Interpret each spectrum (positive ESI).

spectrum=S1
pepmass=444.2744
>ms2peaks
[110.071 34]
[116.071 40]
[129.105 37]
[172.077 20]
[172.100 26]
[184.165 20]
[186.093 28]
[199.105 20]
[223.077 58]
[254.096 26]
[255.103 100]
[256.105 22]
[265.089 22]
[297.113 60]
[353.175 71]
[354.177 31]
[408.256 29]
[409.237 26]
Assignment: Tentative composition C26H38NO5+. This ion alone may not settle the call. tR 4.9 min.
Peaks: 116.071 = C5H10NO2+; 172.077 = C11H10NO+; 186.093 = C12H12NO+; 223.077 = C15H11O2+; 255.103 = C16H15O3+; 408.256 = C26H34NO3+ (2 H2O lost); 409.237 = C26H33O4+ (H2O + NH3 lost)

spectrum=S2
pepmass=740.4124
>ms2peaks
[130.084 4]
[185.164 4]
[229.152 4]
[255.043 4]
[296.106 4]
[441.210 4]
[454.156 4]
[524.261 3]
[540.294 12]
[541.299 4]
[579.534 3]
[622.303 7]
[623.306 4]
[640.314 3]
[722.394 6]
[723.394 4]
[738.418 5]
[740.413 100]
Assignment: Not annotated. tR 5.0 min.

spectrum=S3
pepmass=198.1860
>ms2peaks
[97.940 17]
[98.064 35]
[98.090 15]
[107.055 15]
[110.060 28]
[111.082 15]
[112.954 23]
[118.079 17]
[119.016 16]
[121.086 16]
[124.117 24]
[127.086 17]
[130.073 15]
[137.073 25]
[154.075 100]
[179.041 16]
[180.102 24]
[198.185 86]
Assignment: Not annotated. tR 5.0 min.

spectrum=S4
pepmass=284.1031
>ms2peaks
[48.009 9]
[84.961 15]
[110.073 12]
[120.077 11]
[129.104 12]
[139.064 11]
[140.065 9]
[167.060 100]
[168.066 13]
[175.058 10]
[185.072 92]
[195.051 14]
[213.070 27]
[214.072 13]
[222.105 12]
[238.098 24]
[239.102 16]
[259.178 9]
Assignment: Likely formula C15H13N3O3 ([M+H]+, ion C15H14N3O3+). tR 5.0 min.
Candidates, with the chance of each: 2-(9H-pyrido[3,4-b]indole-3-carbonylamino)propanoic acid, CC(NC(=O)c1cc2c(cn1)[nH]c1ccccc12)C(=O)O as [M+H]+, p=14%; 4-oxo-4-(9H-pyrido[3,4-b]indol-1-yl)but-2-enoic acid, O=C(O)C=CC(=O)c1nccc2c1[nH]c1ccccc12 as [M+NH4]+, p=4%; other, p=82%
Peaks: 167.060 = C11H7N2+; 185.072 = C11H9N2O+ (C4H5NO2 lost); 222.105 = C14H12N3+ (CH2O3 lost); 238.098 = C14H12N3O+ (CH2O2 lost)

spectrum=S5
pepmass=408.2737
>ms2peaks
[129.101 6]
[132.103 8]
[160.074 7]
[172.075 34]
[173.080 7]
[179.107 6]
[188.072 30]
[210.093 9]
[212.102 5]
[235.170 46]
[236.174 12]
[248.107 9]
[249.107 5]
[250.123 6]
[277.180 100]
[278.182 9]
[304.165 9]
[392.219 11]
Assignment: Tentative composition C23H38NO5+. tR 5.1 min.
Peaks: 160.074 = C10H10NO+; 172.075 = C11H10NO+; 179.107 = C11H15O2+; 188.072 = C11H10NO2+; 210.093 = C14H12NO+; 235.170 = C15H23O2+; 277.180 = C17H25O3+

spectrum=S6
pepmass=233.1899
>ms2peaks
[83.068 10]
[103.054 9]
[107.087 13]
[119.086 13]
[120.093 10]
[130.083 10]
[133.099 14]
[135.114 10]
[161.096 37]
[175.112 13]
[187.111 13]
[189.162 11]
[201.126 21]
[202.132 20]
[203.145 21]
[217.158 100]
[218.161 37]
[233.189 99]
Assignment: Tentative composition C16H25O+. tR 5.2 min.
Candidates for C16H24O [M+H]+, with the chance of each: 1-(2,6,6-Trimethyl-2-cyclohexen-1-yl)-1,6-heptadien-3-one, C=CCCC(=O)C=CC1C(C)=CCCC1(C)C, p=24%; other, p=76%
Peaks: 103.054 = C8H7+; 107.087 = C8H11+; 119.086 = C9H11+; 133.099 = C10H13+; 161.096 = C11H13O+ (C5H12 lost); 175.112 = C12H15O+ (C4H10 lost); 189.162 = C14H21+ (C2H4O lost); 203.145 = C14H19O+ (C2H6 lost); 217.158 = C15H21O+ (CH4 lost); 233.189 = C16H25O+ precursor

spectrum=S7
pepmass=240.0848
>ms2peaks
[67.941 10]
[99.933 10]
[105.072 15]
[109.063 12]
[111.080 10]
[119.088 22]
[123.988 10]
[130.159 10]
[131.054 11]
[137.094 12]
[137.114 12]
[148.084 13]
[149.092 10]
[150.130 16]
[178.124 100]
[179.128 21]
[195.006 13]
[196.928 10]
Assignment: Unassigned. tR 5.2 min.

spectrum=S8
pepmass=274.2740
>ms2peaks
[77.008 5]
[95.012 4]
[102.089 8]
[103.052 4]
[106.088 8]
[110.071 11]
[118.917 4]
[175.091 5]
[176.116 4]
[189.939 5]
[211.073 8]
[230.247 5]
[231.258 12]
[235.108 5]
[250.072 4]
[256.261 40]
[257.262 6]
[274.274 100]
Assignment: Tentative composition C16H36NO2+. tR 5.3 min.

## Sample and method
Source given for the study: environmental samples
Mass spectrometer: maXis
Study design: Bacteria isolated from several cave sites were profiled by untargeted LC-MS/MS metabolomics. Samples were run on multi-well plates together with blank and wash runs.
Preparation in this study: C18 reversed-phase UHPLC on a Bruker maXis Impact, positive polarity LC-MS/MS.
Material: bacterial isolate
Setting: cave
Title: Cave Bacteria Metabolic Profiling
Tags: Cave Bacteria
Repository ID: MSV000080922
